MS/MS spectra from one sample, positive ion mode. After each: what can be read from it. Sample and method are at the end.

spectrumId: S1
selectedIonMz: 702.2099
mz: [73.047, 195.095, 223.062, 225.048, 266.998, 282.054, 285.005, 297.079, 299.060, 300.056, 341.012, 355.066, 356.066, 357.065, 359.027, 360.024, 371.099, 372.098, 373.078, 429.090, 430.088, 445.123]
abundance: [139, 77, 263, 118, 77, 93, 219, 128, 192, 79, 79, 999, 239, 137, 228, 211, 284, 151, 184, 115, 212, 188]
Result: Likely siloxane background ion. Confidence 0.95. tR 10.0 min.

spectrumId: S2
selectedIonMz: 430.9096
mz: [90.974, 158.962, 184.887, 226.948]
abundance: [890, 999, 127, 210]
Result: Reads as salt cluster ion (C6H6O12Na7+). Confidence 0.84. tR 13.1 min.

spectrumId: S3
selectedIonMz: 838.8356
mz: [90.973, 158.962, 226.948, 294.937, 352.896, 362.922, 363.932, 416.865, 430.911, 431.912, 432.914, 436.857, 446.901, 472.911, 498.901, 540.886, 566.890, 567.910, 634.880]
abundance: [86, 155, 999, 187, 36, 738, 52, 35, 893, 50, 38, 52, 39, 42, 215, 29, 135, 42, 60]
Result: Reads as salt cluster ion (C9H8O17F12P2Na7+). Confidence 0.76. tR 13.2 min.

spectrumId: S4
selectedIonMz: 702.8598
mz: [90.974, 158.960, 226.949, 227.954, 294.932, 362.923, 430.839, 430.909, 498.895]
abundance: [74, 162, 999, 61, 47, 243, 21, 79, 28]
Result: Reads as salt cluster ion (C7H14O21P2Na9+). Confidence 0.82. tR 13.2 min.

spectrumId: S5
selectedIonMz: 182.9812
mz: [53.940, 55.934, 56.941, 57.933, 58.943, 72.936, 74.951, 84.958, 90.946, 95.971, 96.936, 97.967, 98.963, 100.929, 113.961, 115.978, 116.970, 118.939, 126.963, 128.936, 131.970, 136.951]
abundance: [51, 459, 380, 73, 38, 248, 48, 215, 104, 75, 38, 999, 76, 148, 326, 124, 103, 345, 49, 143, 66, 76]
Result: Likely inorganic or metal-containing ion. Confidence 0.80. tR 13.4 min.

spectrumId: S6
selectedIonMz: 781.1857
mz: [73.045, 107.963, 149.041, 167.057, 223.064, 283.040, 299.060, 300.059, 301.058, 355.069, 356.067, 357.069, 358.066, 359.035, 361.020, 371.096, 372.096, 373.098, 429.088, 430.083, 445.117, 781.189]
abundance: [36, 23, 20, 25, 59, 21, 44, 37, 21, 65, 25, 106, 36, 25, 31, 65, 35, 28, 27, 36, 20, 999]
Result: Likely siloxane background ion. A better scan would help confirm this. Confidence 0.93. tR 10.6 min.

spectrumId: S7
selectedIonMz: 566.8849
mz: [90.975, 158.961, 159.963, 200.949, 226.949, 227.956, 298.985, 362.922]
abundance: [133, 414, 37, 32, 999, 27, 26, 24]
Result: Likely inorganic or metal-containing ion. Confidence 0.80. tR 13.1 min.

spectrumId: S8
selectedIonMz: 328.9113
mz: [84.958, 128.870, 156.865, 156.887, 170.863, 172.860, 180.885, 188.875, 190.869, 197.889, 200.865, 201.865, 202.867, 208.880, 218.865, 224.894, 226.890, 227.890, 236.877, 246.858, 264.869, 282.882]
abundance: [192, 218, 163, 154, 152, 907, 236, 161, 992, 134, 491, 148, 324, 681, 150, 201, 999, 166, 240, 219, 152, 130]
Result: Likely inorganic or metal-containing ion. Confidence 0.80. tR 13.5 min.

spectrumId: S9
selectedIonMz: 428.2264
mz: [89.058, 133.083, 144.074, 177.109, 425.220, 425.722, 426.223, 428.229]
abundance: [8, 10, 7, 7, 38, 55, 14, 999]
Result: Tentative composition C22H30N5O4+. A better scan would help confirm this. tR 3.9 min.

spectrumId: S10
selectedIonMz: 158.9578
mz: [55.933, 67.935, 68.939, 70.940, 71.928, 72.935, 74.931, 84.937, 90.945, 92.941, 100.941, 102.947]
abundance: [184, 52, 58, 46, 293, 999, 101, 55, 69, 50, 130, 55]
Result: Likely inorganic or metal-containing ion. Confidence 0.80. tR 13.7 min.

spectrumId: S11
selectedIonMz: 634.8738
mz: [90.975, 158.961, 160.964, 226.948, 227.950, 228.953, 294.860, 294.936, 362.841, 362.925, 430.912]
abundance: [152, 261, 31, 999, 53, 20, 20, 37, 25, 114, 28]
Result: Likely inorganic or metal-containing ion. Confidence 0.80. tR 13.2 min.

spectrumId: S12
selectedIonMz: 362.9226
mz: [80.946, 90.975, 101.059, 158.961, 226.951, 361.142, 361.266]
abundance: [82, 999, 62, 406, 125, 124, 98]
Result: Likely inorganic or metal-containing ion. Confidence 0.80. tR 12.8 min.

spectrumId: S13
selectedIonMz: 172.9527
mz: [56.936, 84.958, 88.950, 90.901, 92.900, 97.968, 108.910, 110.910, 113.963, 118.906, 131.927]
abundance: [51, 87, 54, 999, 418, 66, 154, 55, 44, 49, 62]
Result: Likely inorganic or metal-containing ion. Confidence 0.80. tR 13.4 min.

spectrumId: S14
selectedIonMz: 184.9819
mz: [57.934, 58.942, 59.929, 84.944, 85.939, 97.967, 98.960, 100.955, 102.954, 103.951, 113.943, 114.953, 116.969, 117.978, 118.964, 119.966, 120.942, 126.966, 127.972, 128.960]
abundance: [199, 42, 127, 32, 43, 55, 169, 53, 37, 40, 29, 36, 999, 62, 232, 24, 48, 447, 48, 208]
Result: Likely inorganic or metal-containing ion. Confidence 0.80. tR 13.3 min.

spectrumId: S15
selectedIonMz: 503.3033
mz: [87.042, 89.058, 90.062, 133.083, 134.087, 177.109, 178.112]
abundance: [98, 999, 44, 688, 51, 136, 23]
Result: [M+H]+ of C22H46O12, probably undecaethylene glycol, OCCOCCOCCOCCOCCOCCOCCOCCOCCOCCOCCO. Likely class: Organooxygen compounds. A better scan would help confirm this. Confidence 0.85. tR 3.5 min.
Assigned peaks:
  m/z 87.042 C4H7O2+
  m/z 89.058 C4H9O2+ (piece *CCOCCO)
Structure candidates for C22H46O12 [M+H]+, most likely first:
  undecaethylene glycol, OCCOCCOCCOCCOCCOCCOCCOCCOCCOCCOCCO: 0.85
  none of these: 0.15

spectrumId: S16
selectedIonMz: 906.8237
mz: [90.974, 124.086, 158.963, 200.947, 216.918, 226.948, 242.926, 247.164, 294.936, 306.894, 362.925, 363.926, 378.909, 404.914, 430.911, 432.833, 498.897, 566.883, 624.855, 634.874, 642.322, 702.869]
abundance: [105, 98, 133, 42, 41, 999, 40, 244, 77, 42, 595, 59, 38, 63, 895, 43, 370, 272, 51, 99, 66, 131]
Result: Reads as salt cluster ion (C13H13O26Na14+). Confidence 0.90. tR 13.2 min.

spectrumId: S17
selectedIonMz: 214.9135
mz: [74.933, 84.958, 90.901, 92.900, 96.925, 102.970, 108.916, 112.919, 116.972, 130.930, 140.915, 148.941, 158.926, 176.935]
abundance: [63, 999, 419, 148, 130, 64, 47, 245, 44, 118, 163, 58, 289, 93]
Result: Likely inorganic or metal-containing ion. Confidence 0.80. tR 13.4 min.

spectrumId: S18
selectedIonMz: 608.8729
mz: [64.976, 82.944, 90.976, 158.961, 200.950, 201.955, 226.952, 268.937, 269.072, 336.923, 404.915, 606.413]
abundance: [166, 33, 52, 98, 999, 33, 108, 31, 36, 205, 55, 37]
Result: Likely inorganic or metal-containing ion. Confidence 0.80. tR 13.1 min.

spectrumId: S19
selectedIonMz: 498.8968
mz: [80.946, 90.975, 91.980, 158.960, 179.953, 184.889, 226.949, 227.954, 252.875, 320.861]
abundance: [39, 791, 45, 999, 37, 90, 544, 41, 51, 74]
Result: Likely inorganic or metal-containing ion. Confidence 0.80. tR 13.1 min.

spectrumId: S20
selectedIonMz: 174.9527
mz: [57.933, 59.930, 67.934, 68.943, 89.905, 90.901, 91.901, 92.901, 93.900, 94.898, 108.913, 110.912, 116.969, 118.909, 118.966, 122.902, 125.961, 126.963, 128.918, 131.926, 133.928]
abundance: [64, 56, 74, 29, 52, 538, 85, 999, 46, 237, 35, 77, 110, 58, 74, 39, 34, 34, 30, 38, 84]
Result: Likely inorganic or metal-containing ion. Confidence 0.80. tR 13.3 min.

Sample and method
Organism: Homo sapiens
Instrument: maXis
Clinical group: Crohn's disease
Material: feces
Dataset: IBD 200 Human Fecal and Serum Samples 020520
Tags: human, fecal, IBD
Accession: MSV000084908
